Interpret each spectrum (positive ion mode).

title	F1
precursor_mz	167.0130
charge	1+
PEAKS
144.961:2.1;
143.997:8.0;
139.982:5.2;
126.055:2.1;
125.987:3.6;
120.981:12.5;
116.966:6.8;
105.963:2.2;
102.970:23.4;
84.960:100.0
Reads as inorganic or metal-containing ion. tR 0.3 min.

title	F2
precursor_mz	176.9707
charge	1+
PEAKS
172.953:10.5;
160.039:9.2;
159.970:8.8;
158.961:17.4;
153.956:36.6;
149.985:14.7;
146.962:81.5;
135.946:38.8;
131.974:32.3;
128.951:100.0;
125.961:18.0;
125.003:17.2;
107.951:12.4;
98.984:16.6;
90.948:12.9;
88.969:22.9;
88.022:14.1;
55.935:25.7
Reads as inorganic or metal-containing ion. tR 0.3 min.

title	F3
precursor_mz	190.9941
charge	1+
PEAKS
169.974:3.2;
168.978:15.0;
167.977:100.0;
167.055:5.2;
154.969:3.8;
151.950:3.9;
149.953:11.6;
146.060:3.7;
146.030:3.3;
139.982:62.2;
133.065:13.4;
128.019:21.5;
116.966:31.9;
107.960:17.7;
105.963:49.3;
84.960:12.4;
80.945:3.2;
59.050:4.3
Reads as inorganic or metal-containing ion. tR 0.3 min.

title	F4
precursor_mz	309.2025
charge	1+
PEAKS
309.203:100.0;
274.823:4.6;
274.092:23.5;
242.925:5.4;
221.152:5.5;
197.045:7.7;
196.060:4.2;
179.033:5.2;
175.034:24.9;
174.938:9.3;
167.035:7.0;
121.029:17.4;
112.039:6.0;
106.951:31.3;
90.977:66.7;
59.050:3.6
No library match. Formula: undetermined. Small ions: 59.050 C3H7O+. tR 0.3 min.

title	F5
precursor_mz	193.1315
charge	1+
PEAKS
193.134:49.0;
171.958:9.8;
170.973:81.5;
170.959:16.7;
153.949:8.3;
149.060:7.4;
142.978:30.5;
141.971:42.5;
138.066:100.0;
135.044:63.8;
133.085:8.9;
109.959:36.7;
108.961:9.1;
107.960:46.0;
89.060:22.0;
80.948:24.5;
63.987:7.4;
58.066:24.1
Best ion formula, uncertain: C9H18N2NaO+. This ion alone may not settle the call. Much of the strong signal is not assigned to this ion. tR 0.3 min.

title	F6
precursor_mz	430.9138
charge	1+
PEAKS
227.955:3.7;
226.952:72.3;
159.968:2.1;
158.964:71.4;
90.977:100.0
Likely salt cluster ion: C6H6O12Na7+. tR 0.3 min.

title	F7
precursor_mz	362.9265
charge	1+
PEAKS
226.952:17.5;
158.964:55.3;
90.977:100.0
Likely salt cluster ion: C5H5O10Na6+. tR 0.3 min.

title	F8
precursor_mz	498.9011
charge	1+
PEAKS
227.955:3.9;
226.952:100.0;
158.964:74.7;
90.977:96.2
Likely salt cluster ion: C7H3O10F6Na6+. tR 0.3 min.

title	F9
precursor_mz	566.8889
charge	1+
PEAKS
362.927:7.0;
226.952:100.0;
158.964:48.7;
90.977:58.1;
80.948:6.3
Reads as inorganic or metal-containing ion. tR 0.4 min.

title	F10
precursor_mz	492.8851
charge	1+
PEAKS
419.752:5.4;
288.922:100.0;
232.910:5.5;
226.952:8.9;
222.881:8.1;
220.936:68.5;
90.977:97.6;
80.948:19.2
Reads as inorganic or metal-containing ion. tR 0.4 min.

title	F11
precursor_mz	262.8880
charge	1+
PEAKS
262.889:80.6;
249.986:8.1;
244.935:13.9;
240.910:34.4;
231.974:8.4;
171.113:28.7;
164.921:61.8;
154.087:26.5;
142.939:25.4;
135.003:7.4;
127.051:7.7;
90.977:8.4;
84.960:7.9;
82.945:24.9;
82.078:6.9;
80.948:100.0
Reads as inorganic or metal-containing ion. tR 0.4 min.

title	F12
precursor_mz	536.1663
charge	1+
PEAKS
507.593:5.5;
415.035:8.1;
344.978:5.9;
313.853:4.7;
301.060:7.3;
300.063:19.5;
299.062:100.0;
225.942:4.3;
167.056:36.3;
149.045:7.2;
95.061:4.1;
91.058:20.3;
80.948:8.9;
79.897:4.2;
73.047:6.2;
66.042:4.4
Reads as siloxane background ion. tR 0.4 min.

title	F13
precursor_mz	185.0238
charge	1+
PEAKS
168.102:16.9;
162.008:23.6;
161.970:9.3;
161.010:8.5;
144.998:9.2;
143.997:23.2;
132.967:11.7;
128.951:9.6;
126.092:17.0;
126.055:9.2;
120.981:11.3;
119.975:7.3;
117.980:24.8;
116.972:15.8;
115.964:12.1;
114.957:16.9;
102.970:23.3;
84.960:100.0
Reads as inorganic or metal-containing ion. tR 0.4 min.

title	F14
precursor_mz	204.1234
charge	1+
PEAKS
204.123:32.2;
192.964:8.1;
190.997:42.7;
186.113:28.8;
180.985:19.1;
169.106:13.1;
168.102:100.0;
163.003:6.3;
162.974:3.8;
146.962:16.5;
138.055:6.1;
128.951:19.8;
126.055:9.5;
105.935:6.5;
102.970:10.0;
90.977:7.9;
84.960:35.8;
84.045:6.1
Best ion formula, uncertain: C9H18NO4+. The call may need more than this one scan. tR 0.4 min.

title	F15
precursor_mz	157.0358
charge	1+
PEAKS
125.003:12.4;
120.981:2.4;
106.992:5.3;
102.970:4.2;
97.065:2.4;
97.008:3.6;
90.977:4.4;
84.960:17.2;
81.017:2.5;
80.025:2.2;
79.022:100.0 <C2H7OS+ loss of C2H6OS>
Best ion formula, uncertain: C4H13O2S2+. tR 0.4 min.

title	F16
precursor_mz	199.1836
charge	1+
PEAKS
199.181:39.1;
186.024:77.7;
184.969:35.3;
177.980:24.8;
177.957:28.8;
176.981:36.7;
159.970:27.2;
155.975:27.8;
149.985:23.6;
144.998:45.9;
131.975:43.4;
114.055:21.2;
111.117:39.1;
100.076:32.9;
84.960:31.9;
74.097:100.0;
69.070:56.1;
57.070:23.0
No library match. Formula: undetermined. tR 0.4 min.

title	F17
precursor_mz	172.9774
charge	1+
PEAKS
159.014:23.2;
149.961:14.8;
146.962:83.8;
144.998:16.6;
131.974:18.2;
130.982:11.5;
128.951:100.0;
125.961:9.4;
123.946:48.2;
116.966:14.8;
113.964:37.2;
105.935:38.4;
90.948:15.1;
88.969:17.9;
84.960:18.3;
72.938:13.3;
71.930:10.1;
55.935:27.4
Reads as inorganic or metal-containing ion. tR 0.4 min.

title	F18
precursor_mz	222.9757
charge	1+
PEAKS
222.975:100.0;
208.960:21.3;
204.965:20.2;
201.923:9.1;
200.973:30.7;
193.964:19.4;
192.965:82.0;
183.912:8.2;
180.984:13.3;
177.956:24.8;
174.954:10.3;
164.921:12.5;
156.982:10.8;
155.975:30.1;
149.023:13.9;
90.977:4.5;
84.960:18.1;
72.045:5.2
Reads as inorganic or metal-containing ion. tR 0.4 min.

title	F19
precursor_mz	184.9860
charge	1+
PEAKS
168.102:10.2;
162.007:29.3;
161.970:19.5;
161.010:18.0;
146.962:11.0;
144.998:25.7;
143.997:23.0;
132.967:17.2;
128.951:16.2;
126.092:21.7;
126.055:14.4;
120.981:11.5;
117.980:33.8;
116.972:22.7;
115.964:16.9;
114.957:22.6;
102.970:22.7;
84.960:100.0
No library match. Formula: undetermined. tR 0.4 min.

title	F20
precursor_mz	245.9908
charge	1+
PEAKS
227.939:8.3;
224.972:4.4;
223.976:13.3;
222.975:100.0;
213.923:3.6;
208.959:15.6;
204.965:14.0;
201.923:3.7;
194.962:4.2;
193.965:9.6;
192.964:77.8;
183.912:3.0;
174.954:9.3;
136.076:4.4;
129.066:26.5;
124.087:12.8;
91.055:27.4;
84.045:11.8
Reads as inorganic or metal-containing ion. tR 0.4 min.

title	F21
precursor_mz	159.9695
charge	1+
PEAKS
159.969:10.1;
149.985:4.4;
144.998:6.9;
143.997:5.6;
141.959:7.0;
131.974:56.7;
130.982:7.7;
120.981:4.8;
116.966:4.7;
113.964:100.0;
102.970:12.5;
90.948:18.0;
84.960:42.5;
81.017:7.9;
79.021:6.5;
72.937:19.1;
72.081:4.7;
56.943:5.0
Reads as inorganic or metal-containing ion. tR 0.4 min.

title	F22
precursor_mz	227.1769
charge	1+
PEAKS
227.176:35.9 <precursor>;
213.923:3.1;
209.166:23.2 <C12H21N2O+ loss of H2O>;
208.943:3.0;
203.939:11.0;
201.923:8.4;
185.928:3.3;
183.912:9.3;
169.933:2.7;
109.101:3.3;
101.116:7.3;
100.112:100.0 <C6H14N+>;
90.977:30.5;
84.960:2.6;
83.086:10.0 <C6H11+>;
81.070:3.2;
69.070:2.4;
57.070:3.9
Likely formula C12H22N2O2 ([M+H]+, ion C12H23N2O2+). tR 0.4 min.
Structure candidates for C12H22N2O2 [M+H]+, most likely first: 1,8-diazacyclotetradecane-2,7-dione, O=C1CCCCC(=O)NCCCCCCN1 36%; other 64%

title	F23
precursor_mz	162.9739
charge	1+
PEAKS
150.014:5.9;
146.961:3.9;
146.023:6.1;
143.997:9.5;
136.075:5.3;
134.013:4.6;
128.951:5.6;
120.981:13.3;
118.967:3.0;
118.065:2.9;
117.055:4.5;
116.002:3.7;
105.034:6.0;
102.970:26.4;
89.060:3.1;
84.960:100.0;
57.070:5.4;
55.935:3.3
Reads as inorganic or metal-containing ion. tR 0.5 min.

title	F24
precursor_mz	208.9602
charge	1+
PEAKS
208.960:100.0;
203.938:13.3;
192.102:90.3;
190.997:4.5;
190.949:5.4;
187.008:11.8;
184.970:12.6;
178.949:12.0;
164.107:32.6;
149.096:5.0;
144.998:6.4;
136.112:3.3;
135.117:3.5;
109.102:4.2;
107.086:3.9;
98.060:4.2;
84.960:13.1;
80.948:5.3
Reads as inorganic or metal-containing ion. A better scan would help confirm this. tR 0.5 min.

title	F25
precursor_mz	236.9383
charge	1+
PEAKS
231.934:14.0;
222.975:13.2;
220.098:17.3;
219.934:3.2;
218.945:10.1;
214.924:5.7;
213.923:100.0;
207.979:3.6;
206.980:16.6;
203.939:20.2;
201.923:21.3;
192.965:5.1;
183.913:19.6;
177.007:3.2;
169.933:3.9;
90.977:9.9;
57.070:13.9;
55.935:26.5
Reads as inorganic or metal-containing ion. tR 0.5 min.

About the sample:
Instrument: Q Exactive
Preparation in this study: C18 reversed-phase UHPLC, Thermo Q Exactive, positive mode LC-MS/MS.
Run type: standard
Material: standard mix
Method: C18 RP UHPLC, positive LC-MS/MS, Q Exactive
Project: Kulomo-related molecule 94NPD1
Tags: kulomo, metabolite
